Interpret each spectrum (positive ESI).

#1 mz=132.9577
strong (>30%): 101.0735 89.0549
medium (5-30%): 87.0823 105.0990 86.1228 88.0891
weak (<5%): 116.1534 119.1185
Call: Reads as inorganic or metal-containing ion. This scan alone may not settle the call. Retention 9.2 min.

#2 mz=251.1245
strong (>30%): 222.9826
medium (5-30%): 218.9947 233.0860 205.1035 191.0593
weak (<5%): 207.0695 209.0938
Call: Tentative composition C12H20NaO4+. Another ion of the same compound would help confirm this. Much of the strong signal is not assigned to this ion. Retention 9.2 min.

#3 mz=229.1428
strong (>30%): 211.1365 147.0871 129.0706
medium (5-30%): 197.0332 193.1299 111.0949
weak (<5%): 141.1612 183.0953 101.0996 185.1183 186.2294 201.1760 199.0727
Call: Tentative composition C12H21O4+. This scan alone may not settle the call. Much of the strong signal is not assigned to this ion. Retention 9.2 min.

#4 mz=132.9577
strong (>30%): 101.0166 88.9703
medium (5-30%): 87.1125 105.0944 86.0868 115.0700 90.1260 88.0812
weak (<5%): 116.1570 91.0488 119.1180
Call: Reads as inorganic or metal-containing ion. This scan alone may not settle the call. Retention 9.2 min.

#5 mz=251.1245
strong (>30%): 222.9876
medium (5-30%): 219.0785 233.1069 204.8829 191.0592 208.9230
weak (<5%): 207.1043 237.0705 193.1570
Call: Tentative composition C12H20NaO4+. Another ion of the same compound would help confirm this. Much of the strong signal is not assigned to this ion. Retention 9.2 min.

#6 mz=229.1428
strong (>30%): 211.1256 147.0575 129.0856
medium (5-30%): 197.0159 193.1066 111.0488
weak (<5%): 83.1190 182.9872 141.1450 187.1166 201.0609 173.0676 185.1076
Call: Tentative composition C12H21O4+. This scan alone may not settle the call. Much of the strong signal is not assigned to this ion. Retention 9.2 min.

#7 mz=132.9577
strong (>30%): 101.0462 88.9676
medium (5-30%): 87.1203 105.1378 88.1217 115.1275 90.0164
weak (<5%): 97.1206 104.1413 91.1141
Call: Reads as inorganic or metal-containing ion. This scan alone may not settle the call. Retention 9.3 min.

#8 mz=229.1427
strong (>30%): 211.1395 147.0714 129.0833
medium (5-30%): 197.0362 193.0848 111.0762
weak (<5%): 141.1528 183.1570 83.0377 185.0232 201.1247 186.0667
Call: Ion formula C12H21O4+; adduct and structure open. This scan alone may not settle the call. Much of the strong signal is not assigned to this ion. Retention 9.3 min.

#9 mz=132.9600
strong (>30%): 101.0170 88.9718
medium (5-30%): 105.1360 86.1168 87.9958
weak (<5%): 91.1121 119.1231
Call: Reads as inorganic or metal-containing ion. This scan alone may not settle the call. Retention 9.3 min.

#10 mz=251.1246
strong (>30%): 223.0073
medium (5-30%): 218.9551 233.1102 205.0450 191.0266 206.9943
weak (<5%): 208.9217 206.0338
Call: Ion formula C12H20NaO4+; adduct and structure open. Another ion of the same compound would help confirm this. Much of the strong signal is not assigned to this ion. Retention 9.3 min.

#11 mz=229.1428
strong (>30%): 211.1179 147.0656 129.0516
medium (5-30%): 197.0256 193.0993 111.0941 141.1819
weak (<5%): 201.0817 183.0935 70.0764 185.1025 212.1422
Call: Ion formula C12H21O4+; adduct and structure open. This scan alone may not settle the call. Much of the strong signal is not assigned to this ion. Retention 9.3 min.

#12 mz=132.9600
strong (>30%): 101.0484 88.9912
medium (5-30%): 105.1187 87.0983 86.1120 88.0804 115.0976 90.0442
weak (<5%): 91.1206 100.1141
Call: Reads as inorganic or metal-containing ion. This scan alone may not settle the call. Retention 9.3 min.

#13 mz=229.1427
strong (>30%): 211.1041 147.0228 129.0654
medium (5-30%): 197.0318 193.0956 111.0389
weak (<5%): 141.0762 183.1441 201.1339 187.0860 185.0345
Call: Tentative composition C12H21O4+. This scan alone may not settle the call. Much of the strong signal is not assigned to this ion. Retention 9.3 min.

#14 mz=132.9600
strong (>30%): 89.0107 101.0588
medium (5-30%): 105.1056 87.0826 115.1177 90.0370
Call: Reads as inorganic or metal-containing ion. This scan alone may not settle the call. Retention 9.3 min.

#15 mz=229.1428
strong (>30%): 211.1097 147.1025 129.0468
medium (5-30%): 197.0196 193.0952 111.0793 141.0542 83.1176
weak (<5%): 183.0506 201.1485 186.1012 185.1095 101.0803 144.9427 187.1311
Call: Tentative composition C12H21O4+. This scan alone may not settle the call. Much of the strong signal is not assigned to this ion. Retention 9.3 min.

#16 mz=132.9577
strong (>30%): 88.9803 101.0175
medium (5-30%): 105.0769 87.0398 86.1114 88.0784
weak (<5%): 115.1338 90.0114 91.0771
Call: Reads as inorganic or metal-containing ion. This scan alone may not settle the call. Retention 9.3 min.

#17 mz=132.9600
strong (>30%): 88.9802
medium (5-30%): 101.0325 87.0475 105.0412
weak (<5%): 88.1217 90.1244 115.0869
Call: Reads as inorganic or metal-containing ion. This scan alone may not settle the call. Retention 9.3 min.

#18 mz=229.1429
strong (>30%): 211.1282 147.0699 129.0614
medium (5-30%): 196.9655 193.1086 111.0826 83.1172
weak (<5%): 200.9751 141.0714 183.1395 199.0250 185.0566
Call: C12H21O4+; most likely C12H20O4 as [M+H]+. No structure assigned. Much of the strong signal is not assigned to this ion. Retention 9.3 min.

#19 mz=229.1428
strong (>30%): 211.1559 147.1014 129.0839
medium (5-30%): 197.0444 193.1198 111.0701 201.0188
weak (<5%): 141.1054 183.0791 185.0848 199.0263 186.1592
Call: Tentative composition C12H21O4+. This scan alone may not settle the call. Much of the strong signal is not assigned to this ion. Retention 9.4 min.

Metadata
Sample origin: Homo sapiens
Mass spectrometer: LTQ Orbitrap Velos (Thermo Scientific)
Study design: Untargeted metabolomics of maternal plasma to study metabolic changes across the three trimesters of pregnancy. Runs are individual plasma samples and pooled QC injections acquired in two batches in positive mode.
Material: maternal plasma
Dataset: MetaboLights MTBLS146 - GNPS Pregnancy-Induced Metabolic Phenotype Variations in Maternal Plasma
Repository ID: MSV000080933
